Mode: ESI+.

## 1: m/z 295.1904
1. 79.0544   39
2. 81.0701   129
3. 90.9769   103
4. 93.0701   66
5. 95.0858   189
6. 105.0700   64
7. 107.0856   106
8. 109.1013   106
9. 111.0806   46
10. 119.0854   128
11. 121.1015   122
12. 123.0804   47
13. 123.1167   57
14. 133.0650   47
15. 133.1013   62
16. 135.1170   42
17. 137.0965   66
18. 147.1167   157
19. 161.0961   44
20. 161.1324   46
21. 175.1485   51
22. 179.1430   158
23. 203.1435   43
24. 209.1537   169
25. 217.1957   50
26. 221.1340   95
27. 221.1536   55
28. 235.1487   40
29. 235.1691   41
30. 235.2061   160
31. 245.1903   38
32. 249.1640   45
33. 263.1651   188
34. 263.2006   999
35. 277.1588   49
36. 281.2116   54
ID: Ion formula C17H27O4+; adduct and structure open. Eluted at 10.5 min.
Fragment ions: 81.0701 C6H9+; 93.0701 C7H9+; 95.0858 C7H11+; 105.0700 C8H9+; 107.0856 C8H11+; 109.1013 C8H13+; 111.0806 C7H11O+; 119.0854 C9H11+; 121.1015 C9H13+; 123.0804 C8H11O+; 123.1167 C9H15+; 133.0650 C9H9O+; 133.1013 C10H13+; 135.1170 C10H15+; 137.0965 C9H13O+; 147.1167 C11H15+; 161.0961 C11H13O+; 161.1324 C12H17+; 175.1485 C13H19+; 179.1430 C12H19O+; 203.1435 C14H19O+ loss of C3H8O3; 209.1537 C13H21O2+ loss of C4H6O2; 217.1957 C16H25+ loss of CH2O4; 221.1536 C14H21O2+ loss of C3H6O2; 235.1691 C15H23O2+ loss of C2H4O2; 263.1651 C16H23O3+ loss of CH4O

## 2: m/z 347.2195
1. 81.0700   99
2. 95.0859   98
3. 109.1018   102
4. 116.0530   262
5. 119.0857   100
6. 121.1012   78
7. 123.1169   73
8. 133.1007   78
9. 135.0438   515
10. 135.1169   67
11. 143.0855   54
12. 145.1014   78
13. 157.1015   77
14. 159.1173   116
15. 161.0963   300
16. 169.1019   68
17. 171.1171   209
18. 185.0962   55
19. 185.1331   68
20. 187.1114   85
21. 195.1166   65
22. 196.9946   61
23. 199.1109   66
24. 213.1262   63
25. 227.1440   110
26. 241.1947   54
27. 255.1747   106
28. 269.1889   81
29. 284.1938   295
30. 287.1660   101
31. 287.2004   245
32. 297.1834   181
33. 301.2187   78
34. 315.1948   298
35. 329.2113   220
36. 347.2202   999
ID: Best ion formula, uncertain: C21H31O4+. Eluted at 10.5 min.
Fragment ions: 81.0700 C6H9+; 95.0859 C7H11+; 109.1018 C8H13+; 119.0857 C9H11+; 121.1012 C9H13+; 123.1169 C9H15+; 133.1007 C10H13+; 135.0438 C8H7O2+; 135.1169 C10H15+; 143.0855 C11H11+; 145.1014 C11H13+; 157.1015 C12H13+; 159.1173 C12H15+; 161.0963 C11H13O+; 169.1019 C13H13+; 171.1171 C13H15+; 185.0962 C13H13O+; 185.1331 C14H17+; 187.1114 C13H15O+; 199.1109 C14H15O+; 227.1440 C16H19O+; 241.1947 C18H25+; 255.1747 C18H23O+ loss of C3H8O3; 269.1889 C19H25O+ loss of C2H6O3; 287.2004 C19H27O2+ loss of C2H4O2; 315.1948 C20H27O3+ loss of CH4O; 329.2113 C21H29O3+ loss of H2O; 347.2202 C21H31O4+ precursor

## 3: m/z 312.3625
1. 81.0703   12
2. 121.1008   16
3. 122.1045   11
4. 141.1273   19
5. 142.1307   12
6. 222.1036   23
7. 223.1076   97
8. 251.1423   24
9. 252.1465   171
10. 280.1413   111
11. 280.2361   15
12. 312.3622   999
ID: Fragments with one fitting formula: 81.0703 C6H9+. No confident formula. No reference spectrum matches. Eluted at 10.5 min.

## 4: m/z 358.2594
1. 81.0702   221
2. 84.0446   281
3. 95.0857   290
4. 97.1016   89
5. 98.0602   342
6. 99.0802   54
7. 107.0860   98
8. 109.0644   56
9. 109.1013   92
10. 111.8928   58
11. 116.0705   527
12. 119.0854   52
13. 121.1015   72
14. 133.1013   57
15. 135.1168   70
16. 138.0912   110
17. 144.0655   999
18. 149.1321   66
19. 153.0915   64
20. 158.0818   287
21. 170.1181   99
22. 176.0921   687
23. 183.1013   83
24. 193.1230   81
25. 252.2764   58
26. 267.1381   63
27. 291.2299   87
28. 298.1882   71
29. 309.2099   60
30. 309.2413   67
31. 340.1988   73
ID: Likely formula C19H35NO5 ([M+H]+, ion C19H36NO5+). Class: Carboxylic acids and derivatives. Eluted at 10.6 min.
Fragment ions: 81.0702 C6H9+; 84.0446 C4H6NO+; 95.0857 C7H11+; 97.1016 C7H13+; 98.0602 C5H8NO+; 99.0802 C6H11O+; 107.0860 C8H11+; 109.0644 C7H9O+; 109.1013 C8H13+; 116.0705 C5H10NO2+; 119.0854 C9H11+; 121.1015 C9H13+; 133.1013 C10H13+; 135.1168 C10H15+; 138.0912 C8H12NO+; 144.0655 C6H10NO3+; 149.1321 C11H17+; 153.0915 C9H13O2+; 158.0818 C7H12NO3+; 170.1181 C9H16NO2+; 176.0921 C7H14NO4+; 183.1013 C10H15O3+; 193.1230 C12H17O2+
Structure candidates for C19H35NO5 [M+H]+, most likely first: dimethyl (2S)-2-(dodecanoylamino)pentanedioate, CCCCCCCCCCCC(=O)NC(CCC(=O)OC)C(=O)OC 30%; something else 70%

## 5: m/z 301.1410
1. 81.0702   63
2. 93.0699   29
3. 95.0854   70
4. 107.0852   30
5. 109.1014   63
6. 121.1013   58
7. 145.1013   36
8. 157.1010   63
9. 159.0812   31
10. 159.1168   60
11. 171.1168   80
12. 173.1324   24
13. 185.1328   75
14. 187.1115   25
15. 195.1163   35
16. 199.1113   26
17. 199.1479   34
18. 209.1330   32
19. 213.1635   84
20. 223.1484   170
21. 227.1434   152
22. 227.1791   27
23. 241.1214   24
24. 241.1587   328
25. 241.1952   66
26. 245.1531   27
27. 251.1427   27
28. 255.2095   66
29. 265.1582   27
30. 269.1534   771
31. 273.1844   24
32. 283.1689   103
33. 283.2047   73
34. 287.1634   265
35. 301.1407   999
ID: Best ion formula, uncertain: C16H22NaO4+. This scan alone may not settle the call. Eluted at 10.6 min.

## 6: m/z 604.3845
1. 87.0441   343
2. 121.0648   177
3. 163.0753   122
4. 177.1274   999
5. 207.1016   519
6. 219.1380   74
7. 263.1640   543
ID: [M+NH4]+ of C34H50O8, probably Cc1cc(CCC(=O)OCCOCCOCCOC(=O)CCc2cc(C)c(O)c(C(C)(C)C)c2)cc(C(C)(C)C)c1O. Class: Benzene and substituted derivatives. Eluted at 10.6 min.
Fragment ions: 87.0441 C4H7O2+; 121.0648 C8H9O+; 163.0753 C10H11O2+; 177.1274 C12H17O+ (*Cc1cc(C)c(O)c(C(C)(C)C)c1); 207.1016 C12H15O3+; 219.1380 C14H19O2+ (*C(=O)CCc1cc(C)c(O)c(C(C)(C)C)c1); 263.1640 C16H23O3+ (*CCOC(=O)CCc1cc(C)c(O)c(C(C)(C)C)c1)
Structure candidates for C34H50O8 [M+NH4]+, most likely first: Cc1cc(CCC(=O)OCCOCCOCCOC(=O)CCc2cc(C)c(O)c(C(C)(C)C)c2)cc(C(C)(C)C)c1O 85%; something else 15%

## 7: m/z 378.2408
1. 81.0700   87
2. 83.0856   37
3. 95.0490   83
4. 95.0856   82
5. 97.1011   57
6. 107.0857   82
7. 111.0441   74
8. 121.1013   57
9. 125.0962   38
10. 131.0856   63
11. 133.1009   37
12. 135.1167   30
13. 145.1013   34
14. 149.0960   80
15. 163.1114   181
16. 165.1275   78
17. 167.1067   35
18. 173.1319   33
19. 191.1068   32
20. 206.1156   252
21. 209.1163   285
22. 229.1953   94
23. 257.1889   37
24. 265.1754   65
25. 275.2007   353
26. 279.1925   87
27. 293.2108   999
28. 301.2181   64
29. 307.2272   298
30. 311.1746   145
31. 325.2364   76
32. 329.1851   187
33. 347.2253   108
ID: Fragments with one fitting formula: 165.1275 C11H17O+, 149.0960 C10H13O+, 131.0856 C10H11+, 121.1013 C9H13+, 111.0441 C6H7O2+, 107.0857 C8H11+, 97.1011 C7H13+, 95.0856 C7H11+, 95.0490 C6H7O+, 81.0700 C6H9+. Tentative formulas, best first: C18H37NO5P+ (72% of fragment height). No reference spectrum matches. Eluted at 10.6 min.

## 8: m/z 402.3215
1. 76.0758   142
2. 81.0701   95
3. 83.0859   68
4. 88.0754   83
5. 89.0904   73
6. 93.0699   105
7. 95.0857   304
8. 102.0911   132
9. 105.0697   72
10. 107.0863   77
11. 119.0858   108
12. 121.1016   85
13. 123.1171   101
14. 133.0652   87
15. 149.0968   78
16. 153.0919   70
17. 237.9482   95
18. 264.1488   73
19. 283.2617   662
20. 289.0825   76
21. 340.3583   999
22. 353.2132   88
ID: Fragments with one fitting formula: 149.0968 C10H13O+, 123.1171 C9H15+, 121.1016 C9H13+, 119.0858 C9H11+, 107.0863 C8H11+, 105.0697 C8H9+, 95.0857 C7H11+, 93.0699 C7H9+, 88.0754 C4H10NO+, 83.0859 C6H11+, 81.0701 C6H9+, 76.0758 C3H10NO+. No confident formula. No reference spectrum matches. Eluted at 10.7 min.

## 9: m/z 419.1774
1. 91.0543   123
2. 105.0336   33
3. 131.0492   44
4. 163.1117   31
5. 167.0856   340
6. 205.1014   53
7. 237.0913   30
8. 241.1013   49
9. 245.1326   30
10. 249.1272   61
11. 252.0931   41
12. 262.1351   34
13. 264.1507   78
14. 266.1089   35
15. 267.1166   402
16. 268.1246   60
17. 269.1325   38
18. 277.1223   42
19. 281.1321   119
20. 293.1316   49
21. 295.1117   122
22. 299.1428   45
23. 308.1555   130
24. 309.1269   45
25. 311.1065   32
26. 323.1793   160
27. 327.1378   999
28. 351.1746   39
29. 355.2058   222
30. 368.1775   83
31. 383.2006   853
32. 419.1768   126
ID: Losses from the precursor: HCl to 383.2006. Fragments with one fitting formula: 91.0543 C7H7+. Tentative formulas, best first: C27H28ClO2+ (93% of fragment height). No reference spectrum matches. Eluted at 10.7 min.

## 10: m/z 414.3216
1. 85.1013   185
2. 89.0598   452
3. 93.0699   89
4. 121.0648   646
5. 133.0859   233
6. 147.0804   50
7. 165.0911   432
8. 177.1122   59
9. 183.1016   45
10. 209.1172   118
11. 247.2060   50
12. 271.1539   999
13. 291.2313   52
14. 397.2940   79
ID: Likely formula C23H40O5 ([M+NH4]+, ion C23H44NO5+). Eluted at 10.7 min.
Fragment ions: 85.1013 C6H13+; 93.0699 C7H9+; 121.0648 C8H9O+; 147.0804 C10H11O+; 165.0911 C10H13O2+; 183.1016 C10H15O3+; 209.1172 C12H17O3+; 271.1539 C14H23O5+; 397.2940 C23H41O5+ loss of NH3
Structure candidates for C23H40O5 [M+NH4]+, most likely first: CCCCCCC(C)(C)c1ccc(OCCOCCOCCOCCO)cc1 30%; something else 70%

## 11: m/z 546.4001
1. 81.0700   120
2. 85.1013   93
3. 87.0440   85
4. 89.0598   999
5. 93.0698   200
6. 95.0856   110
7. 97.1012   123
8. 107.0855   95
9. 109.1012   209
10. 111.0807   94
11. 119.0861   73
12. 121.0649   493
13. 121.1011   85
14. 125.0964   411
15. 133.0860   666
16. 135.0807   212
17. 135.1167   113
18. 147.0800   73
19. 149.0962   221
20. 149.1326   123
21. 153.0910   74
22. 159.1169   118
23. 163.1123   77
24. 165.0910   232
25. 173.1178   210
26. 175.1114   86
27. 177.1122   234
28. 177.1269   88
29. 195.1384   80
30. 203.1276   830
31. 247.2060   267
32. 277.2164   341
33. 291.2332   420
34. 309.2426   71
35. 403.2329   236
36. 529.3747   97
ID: [M+NH4]+ of C29H52O8; a weak lead is CCCCCCCCCc1ccc(OCCOCCOCCOCCOCCOCCOCCO)cc1 or something close to it. Eluted at 10.7 min.
Fragment ions: 81.0700 C6H9+; 85.1013 C6H13+; 87.0440 C4H7O2+; 93.0698 C7H9+; 95.0856 C7H11+; 97.1012 C7H13+; 107.0855 C8H11+; 109.1012 C8H13+; 111.0807 C7H11O+; 119.0861 C9H11+; 121.0649 C8H9O+; 121.1011 C9H13+; 125.0964 C8H13O+; 135.0807 C9H11O+; 135.1167 C10H15+; 147.0800 C10H11O+; 149.0962 C10H13O+; 149.1326 C11H17+; 153.0910 C9H13O2+; 159.1169 C12H15+; 163.1123 C11H15O+; 165.0910 C10H13O2+; 173.1178 C9H17O3+; 175.1114 C12H15O+; 177.1269 C12H17O+; 195.1384 C12H19O2+; 203.1276 C10H19O4+; 247.2060 C17H27O+; 277.2164 C18H29O2+; 291.2332 C19H31O2+; 309.2426 C19H33O3+; 403.2329 C20H35O8+; 529.3747 C29H53O8+ loss of NH3
Structure candidates for C29H52O8 [M+NH4]+, most likely first: CCCCCCCCCc1ccc(OCCOCCOCCOCCOCCOCCOCCO)cc1 22%; CCCCCCC(C)(C)c1ccc(OCCOCCOCCOCCOCCOCCOCCO)cc1 11%; CCCCCCCCCc1ccccc1OCCOCCOCCOCCOCCOCCOCCO 5%; CCC(C)CCC(CC)c1ccc(OCCOCCOCCOCCOCCOCCOCCO)cc1 4%; something else 58%

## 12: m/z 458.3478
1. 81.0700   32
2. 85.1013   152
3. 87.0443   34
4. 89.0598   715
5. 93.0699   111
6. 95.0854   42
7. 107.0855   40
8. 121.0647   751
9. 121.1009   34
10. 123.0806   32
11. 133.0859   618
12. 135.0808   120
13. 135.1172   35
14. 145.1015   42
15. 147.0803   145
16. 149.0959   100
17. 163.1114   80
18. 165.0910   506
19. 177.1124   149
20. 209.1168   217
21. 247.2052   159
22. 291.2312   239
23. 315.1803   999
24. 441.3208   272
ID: [M+NH4]+ of C25H44O6; a weak lead is CCCCCCCCCc1ccc(OCCOCCOCCOCCOCCO)cc1 or something close to it. Class: Benzene and substituted derivatives. Eluted at 10.7 min.
Fragment ions: 85.1013 C6H13+; 93.0699 C7H9+; 95.0854 C7H11+; 107.0855 C8H11+; 121.0647 C8H9O+; 135.0808 C9H11O+; 145.1015 C11H13+; 147.0803 C10H11O+; 149.0959 C10H13O+; 163.1114 C11H15O+; 165.0910 C10H13O2+; 209.1168 C12H17O3+; 247.2052 C17H27O+; 315.1803 C16H27O6+; 441.3208 C25H45O6+ loss of NH3
Structure candidates for C25H44O6 [M+NH4]+, most likely first: CCCCCCC(C)(C)c1ccc(OCCOCCOCCOCCOCCO)cc1 28%; CCCCCCCCCc1ccc(OCCOCCOCCOCCOCCO)cc1 14%; something else 58%

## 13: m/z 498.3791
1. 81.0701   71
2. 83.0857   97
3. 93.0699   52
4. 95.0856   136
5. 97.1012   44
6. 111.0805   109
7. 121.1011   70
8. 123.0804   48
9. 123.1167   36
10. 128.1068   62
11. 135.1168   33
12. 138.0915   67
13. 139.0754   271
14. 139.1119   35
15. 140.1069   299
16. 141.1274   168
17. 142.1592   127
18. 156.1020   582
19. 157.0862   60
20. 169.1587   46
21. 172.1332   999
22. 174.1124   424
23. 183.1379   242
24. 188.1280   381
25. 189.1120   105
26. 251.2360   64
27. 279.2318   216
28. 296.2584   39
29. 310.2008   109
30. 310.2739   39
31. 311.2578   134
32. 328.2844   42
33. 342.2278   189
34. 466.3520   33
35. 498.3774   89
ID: Likely formula C28H51NO6 ([M+H]+, ion C28H52NO6+). Eluted at 10.7 min.
Fragment ions: 81.0701 C6H9+; 83.0857 C6H11+; 93.0699 C7H9+; 95.0856 C7H11+; 97.1012 C7H13+; 111.0805 C7H11O+; 121.1011 C9H13+; 123.0804 C8H11O+; 128.1068 C7H14NO+; 138.0915 C8H12NO+; 139.0754 C8H11O2+; 140.1069 C8H14NO+; 141.1274 C9H17O+; 142.1592 C9H20N+; 156.1020 C8H14NO2+; 157.0862 C8H13O3+; 169.1587 C11H21O+; 172.1332 C9H18NO2+; 174.1124 C8H16NO3+; 183.1379 C11H19O2+; 188.1280 C9H18NO3+; 189.1120 C9H17O4+; 251.2360 C17H31O+; 279.2318 C18H31O2+; 310.2008 C17H28NO4+; 311.2578 C19H35O3+; 328.2844 C19H38NO3+; 342.2278 C18H32NO5+; 498.3774 C28H52NO6+ precursor

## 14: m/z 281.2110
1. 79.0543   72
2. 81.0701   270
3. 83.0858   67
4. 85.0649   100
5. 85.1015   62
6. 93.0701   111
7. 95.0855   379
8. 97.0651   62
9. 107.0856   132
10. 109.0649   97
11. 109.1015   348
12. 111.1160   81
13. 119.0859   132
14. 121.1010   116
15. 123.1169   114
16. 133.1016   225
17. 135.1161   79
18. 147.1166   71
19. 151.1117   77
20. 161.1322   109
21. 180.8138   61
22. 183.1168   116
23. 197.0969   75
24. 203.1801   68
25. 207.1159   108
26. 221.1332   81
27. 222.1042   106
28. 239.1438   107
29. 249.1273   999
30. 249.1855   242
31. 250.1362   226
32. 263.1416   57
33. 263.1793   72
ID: Ion formula C17H29O3+; adduct and structure open. Eluted at 10.8 min.
Fragment ions: 79.0543 C6H7+; 81.0701 C6H9+; 83.0858 C6H11+; 85.0649 C5H9O+; 85.1015 C6H13+; 93.0701 C7H9+; 95.0855 C7H11+; 97.0651 C6H9O+; 107.0856 C8H11+; 109.0649 C7H9O+; 109.1015 C8H13+; 111.1160 C8H15+; 119.0859 C9H11+; 121.1010 C9H13+; 123.1169 C9H15+; 133.1016 C10H13+; 135.1161 C10H15+; 147.1166 C11H15+; 151.1117 C10H15O+; 161.1322 C12H17+; 183.1168 C14H15+ loss of C3H14O3; 203.1801 C15H23+ loss of C2H6O3; 249.1855 C16H25O2+ loss of CH4O

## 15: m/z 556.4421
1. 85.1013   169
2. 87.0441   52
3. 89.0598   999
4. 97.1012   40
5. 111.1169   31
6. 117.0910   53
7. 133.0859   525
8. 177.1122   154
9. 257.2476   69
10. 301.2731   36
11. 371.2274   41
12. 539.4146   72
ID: [M+NH4]+ of C28H58O9; a weak lead is Octaethylene glycol monododecyl ether, CCCCCCCCCCCCOCCOCCOCCOCCOCCOCCOCCOCCO or something close to it. Eluted at 10.8 min.
Fragment ions: 85.1013 C6H13+; 87.0441 C4H7O2+; 89.0598 C4H9O2+; 117.0910 C6H13O2+; 133.0859 C6H13O3+; 177.1122 C8H17O4+; 257.2476 C16H33O2+; 371.2274 C16H35O9+; 539.4146 C28H59O9+ loss of NH3
Structure candidates for C28H58O9 [M+NH4]+, most likely first: Octaethylene glycol monododecyl ether, CCCCCCCCCCCCOCCOCCOCCOCCOCCOCCOCCOCCO 58%; something else 42%

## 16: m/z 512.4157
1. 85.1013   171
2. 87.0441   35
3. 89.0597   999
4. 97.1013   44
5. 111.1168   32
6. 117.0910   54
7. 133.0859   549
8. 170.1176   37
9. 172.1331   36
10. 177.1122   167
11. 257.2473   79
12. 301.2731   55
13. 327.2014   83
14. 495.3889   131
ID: Likely Dodecylheptaglycol, CCCCCCCCCCCCOCCOCCOCCOCCOCCOCCOCCO or a close isomer (C26H54O8, [M+NH4]+). Class: Organooxygen compounds. Eluted at 10.9 min.
Fragment ions: 85.1013 C6H13+; 89.0597 C4H9O2+; 97.1013 C7H13+; 117.0910 C6H13O2+; 133.0859 C6H13O3+; 177.1122 C8H17O4+; 257.2473 C16H33O2+; 327.2014 C14H31O8+; 495.3889 C26H55O8+ loss of NH3
Structure candidates for C26H54O8 [M+NH4]+, most likely first: Dodecylheptaglycol, CCCCCCCCCCCCOCCOCCOCCOCCOCCOCCOCCO 70%; something else 30%

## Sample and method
Source given for the study: environmental samples
MS platform: Q Exactive
Study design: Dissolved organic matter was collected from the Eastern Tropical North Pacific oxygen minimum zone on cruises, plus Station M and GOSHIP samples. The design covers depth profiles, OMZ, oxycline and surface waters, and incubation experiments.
Sample: method: C18 reverse phase, Q Exactive, positive ESI; extract: solid phase extraction (PPL), methanol; material: dissolved organic matter from seawater (PPL extract)
Project: Lab ETNP 2017 and 2018
